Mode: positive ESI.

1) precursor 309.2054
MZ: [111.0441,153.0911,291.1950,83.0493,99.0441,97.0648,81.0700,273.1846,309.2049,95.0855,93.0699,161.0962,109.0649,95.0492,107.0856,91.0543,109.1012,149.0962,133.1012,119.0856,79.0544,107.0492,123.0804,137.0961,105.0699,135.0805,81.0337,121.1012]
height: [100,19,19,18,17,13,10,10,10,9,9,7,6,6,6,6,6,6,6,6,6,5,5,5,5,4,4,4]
assignment: ["C6H7O2+","C9H13O2+","C18H27O3+ (H2O lost)","C5H7O+","C5H7O2+","C6H9O+","C6H9+","C18H25O2+ (2 H2O lost)","C18H29O4+ precursor","C7H11+","C7H9+","C11H13O+","C7H9O+","C6H7O+","C8H11+","C7H7+","C8H13+","C10H13O+","C10H13+","C9H11+","C6H7+","C7H7O+","C8H11O+","C9H13O+","C8H9+",null,null,null]
ID: Tentatively the lipid FA 18:4;O2 (C18H28O4, [M+H]+). Estimated probability 0.56. Retention time: 608 s.

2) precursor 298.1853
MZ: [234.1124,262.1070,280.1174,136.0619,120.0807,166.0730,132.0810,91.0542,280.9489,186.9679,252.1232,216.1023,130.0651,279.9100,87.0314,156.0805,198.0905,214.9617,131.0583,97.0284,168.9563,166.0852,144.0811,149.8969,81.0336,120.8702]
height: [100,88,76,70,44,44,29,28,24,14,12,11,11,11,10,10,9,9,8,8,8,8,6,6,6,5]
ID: Low-mass fragments fit 120.0807 C8H10N+, 97.0284 C5H5O2+, 91.0542 C7H7+, 81.0336 C5H5O+. Often a marker: 120.0807 (phenylalanine immonium), 91.0542 (benzyl or tropylium); isomers are possible. Retention time: 325 s.

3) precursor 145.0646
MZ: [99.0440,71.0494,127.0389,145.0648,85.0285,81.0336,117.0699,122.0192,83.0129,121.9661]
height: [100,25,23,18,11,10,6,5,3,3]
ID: The ion is C10H9O+. A better scan would help confirm this. Much of the strong signal is not assigned to this ion. Retention time: 368 s.

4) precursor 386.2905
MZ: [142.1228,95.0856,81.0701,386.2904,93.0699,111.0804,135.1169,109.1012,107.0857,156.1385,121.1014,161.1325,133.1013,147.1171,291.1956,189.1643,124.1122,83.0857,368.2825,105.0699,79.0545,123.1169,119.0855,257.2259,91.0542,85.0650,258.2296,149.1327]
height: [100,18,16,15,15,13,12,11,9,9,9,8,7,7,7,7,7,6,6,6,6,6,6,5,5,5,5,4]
assignment: ["C8H16NO+","C7H11+","C6H9+","C21H40NO5+ precursor","C7H9+","C7H11O+","C10H15+","C8H13+","C8H11+","C9H18NO+","C9H13+","C12H17+","C10H13+","C11H15+","C18H27O3+ (C3H13NO2 lost)","C14H21+","C8H14N+","C6H11+",null,"C8H9+","C6H7+","C9H15+","C9H11+","C19H29+","C7H7+","C5H9O+",null,"C11H17+"]
ID: Likely formula C21H39NO5 ([M+H]+, ion C21H40NO5+). A better scan would help confirm this. Estimated probability 0.87. Retention time: 534 s.

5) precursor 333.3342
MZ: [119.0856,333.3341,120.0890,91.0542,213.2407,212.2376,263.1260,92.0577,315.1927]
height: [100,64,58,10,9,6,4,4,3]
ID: Tentatively Benzyl-dimethyl-tetradecylammonium, CCCCCCCCCCCCCC[N+](C)(C)Cc1ccccc1 or a related isomer (C23H42N, [M]+). Likely class: Benzene and substituted derivatives. What was isolated is the M+1 isotope of that ion. Estimated probability 0.59. Retention time: 645 s.

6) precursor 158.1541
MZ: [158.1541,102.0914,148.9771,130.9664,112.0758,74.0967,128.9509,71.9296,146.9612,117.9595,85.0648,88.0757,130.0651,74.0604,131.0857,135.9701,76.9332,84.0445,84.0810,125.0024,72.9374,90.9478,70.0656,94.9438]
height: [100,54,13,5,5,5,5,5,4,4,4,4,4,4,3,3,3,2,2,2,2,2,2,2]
assignment: ["C9H20NO+ precursor","C5H12NO+ (C4H8 lost)",null,null,null,"C4H12N+ (C5H8O lost)",null,null,null,null,"C5H9O+ (C4H11N lost)","C4H10NO+ (C5H10 lost)",null,"C3H8NO+ (C6H12 lost)",null,null,null,null,"C5H10N+ (C4H10O lost)",null,null,null,null,null]
ID: Likely formula C9H19NO ([M+H]+, ion C9H20NO+). Estimated probability 0.87. Retention time: 602 s.

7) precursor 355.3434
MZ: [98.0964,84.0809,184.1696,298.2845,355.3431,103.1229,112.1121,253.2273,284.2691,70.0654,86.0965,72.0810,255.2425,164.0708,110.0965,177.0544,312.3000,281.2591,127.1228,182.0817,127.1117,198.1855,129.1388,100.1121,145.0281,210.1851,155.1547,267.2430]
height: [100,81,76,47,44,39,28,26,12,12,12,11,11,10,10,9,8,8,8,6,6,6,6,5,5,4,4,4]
assignment: ["C6H12N+","C5H10N+","C11H22NO+","C17H36N3O+ (C3H7N lost)","C20H43N4O+ precursor","C5H15N2+","C7H14N+","C15H29N2O+","C16H34N3O+ (C4H9N lost)","C4H8N+","C5H12N+","C4H10N+","C15H31N2O+",null,"C7H12N+",null,"C18H38N3O+ (C2H5N lost)","C17H33N2O+ (C3H10N2 lost)","C7H15N2+",null,"C8H15O+","C12H24NO+","C7H17N2+","C6H14N+",null,"C13H24NO+","C9H19N2+","C16H31N2O+ (C4H12N2 lost)"]
ID: Best ion formula, uncertain: C20H43N4O+. Estimated probability 0.59. Retention time: 451 s.

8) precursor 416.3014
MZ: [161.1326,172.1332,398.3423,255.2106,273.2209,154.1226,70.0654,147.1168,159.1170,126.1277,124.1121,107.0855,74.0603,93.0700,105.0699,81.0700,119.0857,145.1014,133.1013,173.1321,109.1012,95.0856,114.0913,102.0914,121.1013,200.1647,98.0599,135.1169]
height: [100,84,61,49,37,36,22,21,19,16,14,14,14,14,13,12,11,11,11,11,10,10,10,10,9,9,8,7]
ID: Low-mass fragments fit 173.1321 C13H17+, 161.1326 C12H17+, 159.1170 C12H15+, 154.1226 C9H16NO+, 147.1168 C11H15+, 145.1014 C11H13+, 135.1169 C10H15+, 133.1013 C10H13+, 126.1277 C8H16N+, 124.1121 C8H14N+, 121.1013 C9H13+, 119.0857 C9H11+, 114.0913 C6H12NO+, 109.1012 C8H13+, 107.0855 C8H11+, 105.0699 C8H9+, 102.0914 C5H12NO+, 95.0856 C7H11+, 93.0700 C7H9+, 81.0700 C6H9+, 74.0603 C3H8NO+, 70.0654 C4H8N+. Often a marker: 70.0654 (proline immonium); isomers are possible. Retention time: 532 s.

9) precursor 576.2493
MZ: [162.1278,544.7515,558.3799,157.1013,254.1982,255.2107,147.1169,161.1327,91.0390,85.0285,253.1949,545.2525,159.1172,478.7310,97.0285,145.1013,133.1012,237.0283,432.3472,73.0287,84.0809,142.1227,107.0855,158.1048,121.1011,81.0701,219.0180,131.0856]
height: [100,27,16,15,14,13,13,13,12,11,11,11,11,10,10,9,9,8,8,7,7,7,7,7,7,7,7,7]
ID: Low-mass fragments fit 162.1278 C11H16N+, 161.1327 C12H17+, 159.1172 C12H15+, 157.1013 C12H13+, 147.1169 C11H15+, 145.1013 C11H13+, 142.1227 C8H16NO+, 133.1012 C10H13+, 131.0856 C10H11+, 121.1011 C9H13+, 107.0855 C8H11+, 97.0285 C5H5O2+, 91.0390 C3H7O3+, 85.0285 C4H5O2+, 84.0809 C5H10N+, 81.0701 C6H9+, 73.0287 C3H5O2+. Retention time: 501 s.

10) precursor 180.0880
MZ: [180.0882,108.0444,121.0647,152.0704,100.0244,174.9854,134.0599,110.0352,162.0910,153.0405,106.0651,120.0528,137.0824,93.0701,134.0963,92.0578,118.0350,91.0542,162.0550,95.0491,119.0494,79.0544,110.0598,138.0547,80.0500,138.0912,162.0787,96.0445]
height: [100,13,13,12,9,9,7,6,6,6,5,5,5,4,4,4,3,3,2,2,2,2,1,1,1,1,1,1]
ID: Likely formula C7H9N5O ([M+H]+, ion C7H10N5O+). Retention time: 377 s.

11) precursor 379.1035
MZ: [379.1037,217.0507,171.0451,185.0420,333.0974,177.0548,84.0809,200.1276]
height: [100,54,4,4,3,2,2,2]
assignment: ["C13H24NaO9S+ precursor","C7H14NaO4S+","C6H12NaO2S+",null,"C12H22NaO7S+ (CH2O2 lost)","C10H9O3+",null,null]
ID: Likely formula C13H24O9S ([M+Na]+, ion C13H24NaO9S+). A better scan would help confirm this. Estimated probability 0.89. Retention time: 478 s.

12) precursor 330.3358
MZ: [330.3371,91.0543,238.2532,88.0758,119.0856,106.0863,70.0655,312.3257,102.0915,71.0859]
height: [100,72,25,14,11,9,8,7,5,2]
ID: The ion is C20H44NO2+. Retention time: 628 s.

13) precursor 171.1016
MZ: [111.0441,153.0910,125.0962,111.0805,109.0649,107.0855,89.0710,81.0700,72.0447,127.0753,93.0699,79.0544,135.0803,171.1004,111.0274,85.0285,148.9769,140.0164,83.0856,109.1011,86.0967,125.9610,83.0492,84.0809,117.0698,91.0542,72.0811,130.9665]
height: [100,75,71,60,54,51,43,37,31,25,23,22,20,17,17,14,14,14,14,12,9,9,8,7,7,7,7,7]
assignment: ["C6H7O2+ (C3H8O lost)","C9H13O2+ (H2O lost)","C8H13O+ (CH2O2 lost)","C7H11O+ (C2H4O2 lost)","C7H9O+ (C2H6O2 lost)","C8H11+ (CH2O2 + H2O lost)",null,"C6H9+ (C3H6O3 lost)",null,"C7H11O2+ (C2H4O lost)","C7H9+ (C2H6O3 lost)","C6H7+ (C3H8O3 lost)","C9H11O+ (2 H2O lost)","C9H15O3+ precursor",null,"C4H5O2+ (C5H10O lost)",null,null,"C6H11+ (C3H4O3 lost)","C8H13+ (CH2O3 lost)",null,null,"C5H7O+ (C4H8O2 lost)",null,"C9H9+ (3 H2O lost)","C7H7+ (C2H8O3 lost)",null,null]
ID: Likely formula C9H14O3 ([M+H]+, ion C9H15O3+). Estimated probability 0.86. Retention time: 485 s.

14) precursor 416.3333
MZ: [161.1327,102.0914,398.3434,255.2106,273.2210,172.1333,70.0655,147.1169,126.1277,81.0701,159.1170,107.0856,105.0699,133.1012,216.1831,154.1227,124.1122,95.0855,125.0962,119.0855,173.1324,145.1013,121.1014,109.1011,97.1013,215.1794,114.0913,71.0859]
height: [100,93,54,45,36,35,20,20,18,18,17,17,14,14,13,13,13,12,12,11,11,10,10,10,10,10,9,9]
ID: Low-mass fragments fit 173.1324 C13H17+, 172.1333 C9H18NO2+, 161.1327 C12H17+, 159.1170 C12H15+, 154.1227 C9H16NO+, 147.1169 C11H15+, 145.1013 C11H13+, 133.1012 C10H13+, 126.1277 C8H16N+, 125.0962 C8H13O+, 124.1122 C8H14N+, 121.1014 C9H13+, 119.0855 C9H11+, 114.0913 C6H12NO+, 109.1011 C8H13+, 107.0856 C8H11+, 105.0699 C8H9+, 102.0914 C5H12NO+, 97.1013 C7H13+, 95.0855 C7H11+, 81.0701 C6H9+, 71.0859 C5H11+, 70.0655 C4H8N+. Often a marker: 70.0655 (proline immonium); isomers are possible. Retention time: 526 s.

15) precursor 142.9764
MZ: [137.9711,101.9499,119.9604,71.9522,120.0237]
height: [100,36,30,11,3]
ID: Likely inorganic or metal-containing ion. Estimated probability 0.80. Retention time: 508 s.

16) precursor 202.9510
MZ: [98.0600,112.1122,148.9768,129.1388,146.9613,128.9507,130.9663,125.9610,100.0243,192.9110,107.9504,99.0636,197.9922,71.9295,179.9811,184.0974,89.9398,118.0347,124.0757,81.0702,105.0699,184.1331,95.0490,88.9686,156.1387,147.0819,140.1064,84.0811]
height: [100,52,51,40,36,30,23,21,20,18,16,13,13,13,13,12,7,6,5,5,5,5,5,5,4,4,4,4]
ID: Reads as iron adduct ion (FeC4H5NO5+). Estimated probability 0.90. Retention time: 393 s.

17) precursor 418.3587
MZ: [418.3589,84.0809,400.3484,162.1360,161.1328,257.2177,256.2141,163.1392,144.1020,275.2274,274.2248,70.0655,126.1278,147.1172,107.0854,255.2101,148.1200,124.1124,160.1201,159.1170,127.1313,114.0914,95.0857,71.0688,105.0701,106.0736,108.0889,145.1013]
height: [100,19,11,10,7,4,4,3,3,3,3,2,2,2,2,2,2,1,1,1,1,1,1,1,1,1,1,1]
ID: Precursor loses H2O to 400.3484. Low-mass fragments fit 161.1328 C12H17+, 159.1170 C12H15+, 147.1172 C11H15+, 144.1020 C7H14NO2+, 126.1278 C8H16N+, 124.1124 C8H14N+, 114.0914 C6H12NO+, 107.0854 C8H11+, 105.0701 C8H9+, 95.0857 C7H11+, 84.0809 C5H10N+, 70.0655 C4H8N+. Often a marker: 84.0809 (lysine or pipecolate immonium); isomers are possible. Retention time: 514 s.

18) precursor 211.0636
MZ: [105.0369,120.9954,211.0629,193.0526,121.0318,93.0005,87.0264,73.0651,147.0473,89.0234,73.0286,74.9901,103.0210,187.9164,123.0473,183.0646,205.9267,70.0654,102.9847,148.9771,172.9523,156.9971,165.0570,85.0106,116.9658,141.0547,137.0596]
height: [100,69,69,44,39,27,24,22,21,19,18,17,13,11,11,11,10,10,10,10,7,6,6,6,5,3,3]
assignment: ["C4H9OS+","C3H5O3S+ (C4H10O2 lost)","C7H15O5S+ precursor","C7H13O4S+ (H2O lost)","C4H9O2S+ (C3H6O3 lost)","C2H5O2S+","C4H7S+","C4H9O+","C6H11O2S+ (CH2O2 + H2O lost)","C3H5O3+","C3H5O2+","C2H3OS+","C4H7OS+",null,"C4H11O2S+ (C3H4O3 lost)",null,null,null,"C3H3O2S+",null,null,null,"C6H13O3S+ (CH2O2 lost)","C4H5S+",null,null,null]
ID: Likely formula C7H14O5S ([M+H]+, ion C7H15O5S+). Estimated probability 0.89. Retention time: 346 s.

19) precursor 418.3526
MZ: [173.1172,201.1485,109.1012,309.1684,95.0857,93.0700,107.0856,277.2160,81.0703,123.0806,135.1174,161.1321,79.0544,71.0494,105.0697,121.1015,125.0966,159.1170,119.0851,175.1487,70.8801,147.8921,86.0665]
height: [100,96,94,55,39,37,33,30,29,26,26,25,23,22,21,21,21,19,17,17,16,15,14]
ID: Tentative formulas, best first: C23H48NO5+, score 0.77. Assuming C23H48NO5+: assigned ions: 201.1485 C11H21O3+, 175.1487 C13H19+, 173.1172 C9H17O3+, 161.1321 C12H17+, 159.1170 C12H15+, 135.1174 C10H15+, 125.0966 C8H13O+, 123.0806 C8H11O+, 121.1015 C9H13+, 119.0851 C9H11+, 109.1012 C8H13+, 107.0856 C8H11+, 105.0697 C8H9+, 95.0857 C7H11+, 93.0700 C7H9+, 81.0703 C6H9+, 79.0544 C6H7+, 71.0494 C4H7O+. Retention time: 722 s.

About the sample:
Organism: Solanum lycopersicum
MS platform: Q Exactive
Sample: method: Scherzo column, positive ESI, Q Exactive; time: 1 days post planting; material: Seedling; extract: methanol-water (1:1)
Data set: Tomato Endophyte Positive Mode
Keywords: Tomato, Endophyte
